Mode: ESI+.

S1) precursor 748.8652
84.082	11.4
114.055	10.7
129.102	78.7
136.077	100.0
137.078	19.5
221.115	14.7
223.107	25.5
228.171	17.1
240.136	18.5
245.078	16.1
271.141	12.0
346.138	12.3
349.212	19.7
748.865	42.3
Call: Small ions: 129.102 C6H13N2O+, 114.055 C5H8NO2+. No formula scored well. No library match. tR 214 s.

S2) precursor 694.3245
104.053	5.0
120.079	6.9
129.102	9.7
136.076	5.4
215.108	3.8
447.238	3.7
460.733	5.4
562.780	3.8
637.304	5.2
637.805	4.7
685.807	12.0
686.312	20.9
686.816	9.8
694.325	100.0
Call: Small ions: 136.076 C8H10NO+, 129.102 C6H13N2O+. Possible markers: 136.076 (tyrosine immonium). No formula scored well. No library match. tR 219 s.

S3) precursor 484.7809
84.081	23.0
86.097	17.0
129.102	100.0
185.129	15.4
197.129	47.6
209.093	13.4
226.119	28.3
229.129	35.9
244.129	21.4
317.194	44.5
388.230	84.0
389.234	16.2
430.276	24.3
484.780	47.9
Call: Small ions: 129.102 C6H13N2O+, 86.097 C5H12N+, 84.081 C5H10N+. Possible markers: 86.097 (leucine or isoleucine immonium), 84.081 (lysine or pipecolate immonium). No formula scored well. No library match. tR 222 s.

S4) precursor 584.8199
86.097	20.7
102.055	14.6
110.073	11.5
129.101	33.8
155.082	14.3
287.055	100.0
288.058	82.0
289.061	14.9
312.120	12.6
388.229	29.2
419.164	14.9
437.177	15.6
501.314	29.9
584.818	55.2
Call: Small ions: 102.055 C4H8NO2+, 86.097 C5H12N+. Possible markers: 86.097 (leucine or isoleucine immonium). No formula scored well. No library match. tR 229 s.

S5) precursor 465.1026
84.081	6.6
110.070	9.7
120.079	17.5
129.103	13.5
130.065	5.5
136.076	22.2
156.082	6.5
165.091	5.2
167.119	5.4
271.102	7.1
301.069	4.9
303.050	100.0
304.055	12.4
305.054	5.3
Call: Neutral losses: C6H10O5 to 303.050. Small ions: 130.065 C9H8N+, 84.081 C5H10N+. No formula scored well. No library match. tR 231 s.

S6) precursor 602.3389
70.065	6.8 "C4H8N+"
84.082	8.7
86.097	12.4 "C5H12N+"
126.055	13.0 "C6H8NO2+"
129.102	15.0 "C6H13N2O+"
136.076	9.9 "C8H10NO+"
167.118	7.6 "C9H15N2O+"
183.150	7.8
195.114	16.2
213.123	98.9 "C10H17N2O3+"
214.126	10.4
310.176	100.0 "C15H24N3O4+"
311.181	20.0
569.266	12.5
Call: Ion formula probably C27H48N5O10+. This scan alone may not settle the call. tR 232 s.

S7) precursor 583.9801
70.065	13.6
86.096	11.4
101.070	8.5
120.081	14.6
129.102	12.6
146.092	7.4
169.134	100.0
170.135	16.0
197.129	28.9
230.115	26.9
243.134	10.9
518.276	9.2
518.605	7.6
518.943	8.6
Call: Small ions: 169.134 C9H17N2O+, 146.092 C5H12N3O2+, 120.081 C8H10N+, 86.096 C5H12N+, 70.065 C4H8N+. No formula scored well. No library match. tR 236 s.

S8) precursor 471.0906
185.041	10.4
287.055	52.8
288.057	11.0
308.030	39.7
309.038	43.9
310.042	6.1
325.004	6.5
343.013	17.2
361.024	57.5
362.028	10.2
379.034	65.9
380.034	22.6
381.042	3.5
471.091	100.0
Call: Ion formula C21H20NaO11+; adduct and structure open. tR 240 s.

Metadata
Source given for the study: food metagenome
Mass spectrometer: maXis
Setting: solid material, frozen
Method: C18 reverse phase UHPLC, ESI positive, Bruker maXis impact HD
Food category: food_source_plant
Material: Refried_beans
Extract: ethanol-water (19:1)
Data set: GFOP - Food - Beverage - Data set 1
Keywords: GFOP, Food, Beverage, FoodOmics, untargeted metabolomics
